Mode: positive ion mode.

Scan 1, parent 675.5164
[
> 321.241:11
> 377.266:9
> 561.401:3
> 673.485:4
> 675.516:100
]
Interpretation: Tentative composition C39H72NaO7+. Retention time: 679 s.

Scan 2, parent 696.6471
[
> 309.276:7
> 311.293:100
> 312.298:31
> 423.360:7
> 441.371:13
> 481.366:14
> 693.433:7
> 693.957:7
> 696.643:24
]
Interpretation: Fragment formulas: 311.293 C20H39O2+, 309.276 C20H37O2+. Tentative composition C43H86NO5+. Confidence 0.61. Retention time: 632 s.
Structure candidates for C43H86NO5 [M]+, most likely first: 2-hydroxyethyl-methyl-bis(2-octadecanoyloxyethyl)azanium, CCCCCCCCCCCCCCCCCC(=O)OCC[N+](C)(CCO)CCOC(=O)CCCCCCCCCCCCCCCCC, p=0.29; other, p=0.71

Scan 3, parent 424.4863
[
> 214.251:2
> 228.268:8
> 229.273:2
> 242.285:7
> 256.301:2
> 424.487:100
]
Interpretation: [M]+ of C29H62N; a weak lead is dimethyl-tetradecyl-tridecylazanium, CCCCCCCCCCCCCC[N+](C)(C)CCCCCCCCCCCCC or something close to it. Confidence 0.50. Retention time: 638 s.
Structure candidates for C29H62N [M]+, most likely first: dimethyl-tetradecyl-tridecylazanium, CCCCCCCCCCCCCC[N+](C)(C)CCCCCCCCCCCCC, p=0.34; CCCCCCCCCCCCCCC[N+](C)(C)CCCCCCCCCCCC (in silico), p=0.03; other, p=0.63

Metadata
Source given for the study: Homo sapiens
Mass spectrometer: maXis
Material: child mattress dust
Health: no asthma
Dataset: Mattress Dust
Tags: asthma
MassIVE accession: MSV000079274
